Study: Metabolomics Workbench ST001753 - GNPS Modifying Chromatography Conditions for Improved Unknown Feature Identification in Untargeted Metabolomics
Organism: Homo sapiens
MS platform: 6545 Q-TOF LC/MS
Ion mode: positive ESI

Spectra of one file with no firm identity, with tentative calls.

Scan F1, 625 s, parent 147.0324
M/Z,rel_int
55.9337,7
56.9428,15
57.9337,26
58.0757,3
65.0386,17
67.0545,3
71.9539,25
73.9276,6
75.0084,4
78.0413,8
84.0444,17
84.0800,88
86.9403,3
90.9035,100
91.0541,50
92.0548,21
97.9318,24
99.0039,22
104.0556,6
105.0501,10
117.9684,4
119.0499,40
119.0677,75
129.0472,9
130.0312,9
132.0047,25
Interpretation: Low-mass fragments fit 84.0444 C4H6NO+, 65.0386 C5H5+.

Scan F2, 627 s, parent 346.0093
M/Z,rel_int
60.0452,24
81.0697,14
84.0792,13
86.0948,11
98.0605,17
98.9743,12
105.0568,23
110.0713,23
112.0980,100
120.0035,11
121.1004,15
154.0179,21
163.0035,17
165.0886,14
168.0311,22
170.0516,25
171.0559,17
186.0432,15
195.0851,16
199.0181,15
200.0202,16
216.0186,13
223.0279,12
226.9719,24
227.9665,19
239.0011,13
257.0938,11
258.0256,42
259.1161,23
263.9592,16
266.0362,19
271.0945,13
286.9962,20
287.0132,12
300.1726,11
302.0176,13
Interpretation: Losses from the precursor: CO2 to 302.0176. Low-mass fragments fit 98.0605 C5H8NO+, 81.0697 C6H9+, 60.0452 C2H6NO+.

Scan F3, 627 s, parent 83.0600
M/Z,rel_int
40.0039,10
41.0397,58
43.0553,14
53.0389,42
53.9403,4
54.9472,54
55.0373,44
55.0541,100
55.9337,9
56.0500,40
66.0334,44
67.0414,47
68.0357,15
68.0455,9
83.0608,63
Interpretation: C4H7N2+; most likely C4H6N2 as [M+H]+. No structure assigned.

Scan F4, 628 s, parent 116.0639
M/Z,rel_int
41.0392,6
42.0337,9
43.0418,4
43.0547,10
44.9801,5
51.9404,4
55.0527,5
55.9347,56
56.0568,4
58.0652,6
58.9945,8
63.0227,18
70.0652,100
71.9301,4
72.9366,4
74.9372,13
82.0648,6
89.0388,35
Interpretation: Low-mass fragments fit 89.0388 C7H5+.

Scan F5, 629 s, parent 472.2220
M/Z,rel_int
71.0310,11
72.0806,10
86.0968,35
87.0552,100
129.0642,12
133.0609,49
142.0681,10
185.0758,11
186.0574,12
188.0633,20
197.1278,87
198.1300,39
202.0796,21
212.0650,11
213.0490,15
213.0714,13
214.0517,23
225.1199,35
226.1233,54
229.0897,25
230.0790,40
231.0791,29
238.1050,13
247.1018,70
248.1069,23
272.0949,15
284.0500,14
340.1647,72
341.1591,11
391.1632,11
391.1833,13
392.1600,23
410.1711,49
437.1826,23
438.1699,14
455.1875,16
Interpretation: Losses from the precursor: H2O + NH3 to 437.1826. Low-mass fragments fit 87.0552 C3H7N2O+, 86.0968 C5H12N+, 72.0806 C4H10N+. Candidate ion formulas, none certain: C20H34N5O6S+ 0.09.

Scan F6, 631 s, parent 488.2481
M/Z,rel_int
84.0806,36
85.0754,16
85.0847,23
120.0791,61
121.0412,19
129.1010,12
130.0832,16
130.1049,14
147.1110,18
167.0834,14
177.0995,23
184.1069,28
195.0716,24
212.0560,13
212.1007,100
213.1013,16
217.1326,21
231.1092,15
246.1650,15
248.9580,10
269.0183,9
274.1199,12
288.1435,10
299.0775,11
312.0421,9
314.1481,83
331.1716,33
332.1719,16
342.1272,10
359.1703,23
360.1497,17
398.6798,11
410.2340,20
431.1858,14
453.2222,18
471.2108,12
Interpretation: Low-mass fragments fit 85.0754 C4H9N2+, 84.0806 C5H10N+.

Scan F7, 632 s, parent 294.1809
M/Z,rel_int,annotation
84.0447,26,C4H6NO+
84.0803,5,C5H10N+
120.0805,100,C8H10N+
129.1015,6,C6H13N2O+
130.0489,8,C5H8NO3+
130.0856,8,C6H12NO2+
131.0480,6,
147.1119,5,C6H15N2O2+
161.0632,4,
166.0855,16,C9H12NO2+
186.0896,10,
232.0939,6,
278.1025,4,
Interpretation: C15H24N3O3+; most likely C15H23N3O3 as [M+H]+. No structure assigned.

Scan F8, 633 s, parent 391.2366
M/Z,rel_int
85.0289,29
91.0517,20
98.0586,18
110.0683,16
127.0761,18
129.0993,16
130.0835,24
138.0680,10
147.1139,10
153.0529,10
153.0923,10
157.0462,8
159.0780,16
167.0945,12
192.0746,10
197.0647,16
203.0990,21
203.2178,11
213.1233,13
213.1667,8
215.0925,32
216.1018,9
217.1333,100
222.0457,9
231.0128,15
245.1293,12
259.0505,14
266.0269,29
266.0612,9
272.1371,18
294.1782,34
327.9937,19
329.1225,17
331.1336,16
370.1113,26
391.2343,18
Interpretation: Low-mass fragments fit 127.0761 C7H11O2+, 85.0289 C4H5O2+.

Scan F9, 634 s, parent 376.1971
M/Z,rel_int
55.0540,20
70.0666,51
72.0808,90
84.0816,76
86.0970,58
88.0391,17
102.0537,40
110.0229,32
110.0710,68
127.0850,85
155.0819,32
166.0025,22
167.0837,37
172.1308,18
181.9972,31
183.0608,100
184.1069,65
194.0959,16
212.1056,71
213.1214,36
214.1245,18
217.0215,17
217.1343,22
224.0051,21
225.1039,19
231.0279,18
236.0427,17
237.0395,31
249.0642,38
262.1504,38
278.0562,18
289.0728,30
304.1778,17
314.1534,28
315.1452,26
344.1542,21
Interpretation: Low-mass fragments fit 102.0537 C4H8NO2+, 88.0391 C3H6NO2+, 86.0970 C5H12N+, 84.0816 C5H10N+, 72.0808 C4H10N+, 55.0540 C4H7+.

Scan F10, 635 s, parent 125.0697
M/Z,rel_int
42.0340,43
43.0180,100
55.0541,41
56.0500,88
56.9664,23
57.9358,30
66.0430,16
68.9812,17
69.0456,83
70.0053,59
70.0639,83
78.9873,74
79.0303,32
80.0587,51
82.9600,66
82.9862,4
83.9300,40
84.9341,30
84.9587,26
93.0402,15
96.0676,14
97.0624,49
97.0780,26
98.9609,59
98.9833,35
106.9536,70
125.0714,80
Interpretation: Low-mass fragments fit 70.0639 C4H8N+, 69.0456 C3H5N2+, 56.0500 C3H6N+, 55.0541 C4H7+, 43.0180 C2H3O+, 42.0340 C2H4N+.

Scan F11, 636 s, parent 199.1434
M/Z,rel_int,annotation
40.9698,8,
43.0193,11,
56.9641,5,
59.0050,8,
65.0388,16,C5H5+
65.9414,10,
67.9350,20,
70.9411,13,
72.9360,16,
78.9874,7,
85.0758,17,C4H9N2+
88.9806,11,
91.0540,19,C7H7+
95.0474,10,
97.0755,62,C5H9N2+
97.9677,6,
101.0147,9,
107.0173,9,
111.0341,4,
111.0931,33,
112.8988,5,
124.9914,20,
125.0720,9,C6H9N2O+ (C4H10O lost)
129.0469,10,
135.0122,5,
137.0029,7,
137.9742,12,
139.0404,7,
141.0094,16,
153.0221,7,
153.0982,6,
153.1387,100,C9H17N2+ (CH2O2 lost)
154.9048,21,
155.0847,12,
170.0579,9,
199.1420,20,precursor
Interpretation: C10H19N2O2+; most likely C10H18N2O2 as [M+H]+. No structure assigned.

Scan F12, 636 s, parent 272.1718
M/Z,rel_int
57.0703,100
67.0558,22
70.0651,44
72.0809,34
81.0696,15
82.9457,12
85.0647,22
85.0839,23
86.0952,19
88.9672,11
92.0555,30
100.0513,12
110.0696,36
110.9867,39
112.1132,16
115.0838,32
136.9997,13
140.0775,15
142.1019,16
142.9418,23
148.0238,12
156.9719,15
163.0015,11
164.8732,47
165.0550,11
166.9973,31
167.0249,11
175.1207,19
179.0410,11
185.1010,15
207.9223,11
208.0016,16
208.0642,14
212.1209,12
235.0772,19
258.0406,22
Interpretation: Low-mass fragments fit 86.0952 C5H12N+, 81.0696 C6H9+, 72.0809 C4H10N+, 70.0651 C4H8N+, 57.0703 C4H9+.

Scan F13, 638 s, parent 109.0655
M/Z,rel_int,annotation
41.0386,36,C3H5+ (C4H4O lost)
43.0554,5,
46.9870,13,
51.0223,26,C4H3+ (C3H6O lost)
51.0359,5,
53.0383,36,C4H5+ (C3H4O lost)
54.9397,29,
62.9835,22,
63.9247,4,
65.0388,100,C5H5+ (C2H4O lost)
66.0454,30,
69.0339,41,C4H5O+ (C3H4 lost)
69.0592,3,
77.0374,49,C6H5+ (CH4O lost)
80.9397,4,
81.0693,57,C6H9+ (CO lost)
91.0529,14,
92.0469,19,
93.0556,31,
94.0415,20,C6H6O+•
107.0456,9,
Interpretation: C7H9O+; most likely C7H8O as [M+H]+. No structure assigned.
Structure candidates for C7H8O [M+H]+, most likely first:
0.29 Anisole, COc1ccccc1
0.08 Cc1cccc(O)c1
0.06 O-Cresol, Cc1ccccc1O
0.57 not listed

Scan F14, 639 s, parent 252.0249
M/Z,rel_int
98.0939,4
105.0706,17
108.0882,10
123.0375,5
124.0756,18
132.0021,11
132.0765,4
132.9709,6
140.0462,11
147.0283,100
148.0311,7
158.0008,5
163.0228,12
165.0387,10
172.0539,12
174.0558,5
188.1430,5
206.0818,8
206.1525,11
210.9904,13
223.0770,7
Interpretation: Candidate ion formulas, none certain: C5H12NNaO7P+ 0.14.

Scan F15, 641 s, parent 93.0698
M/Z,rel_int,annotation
41.0381,7,C3H5+ (C4H4 lost)
42.0336,9,
51.0244,10,
51.9861,9,
60.9886,19,
64.0255,8,
65.0391,30,C5H5+ (C2H4 lost)
66.0475,7,
77.0389,100,C6H5+ (CH4 lost)
91.0546,24,
Interpretation: Ion formula probably C7H9+.

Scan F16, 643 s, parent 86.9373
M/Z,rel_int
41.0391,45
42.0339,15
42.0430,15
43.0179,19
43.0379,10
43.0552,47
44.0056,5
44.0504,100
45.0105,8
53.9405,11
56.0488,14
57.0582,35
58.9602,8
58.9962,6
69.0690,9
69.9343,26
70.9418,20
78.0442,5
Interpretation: No annotation.
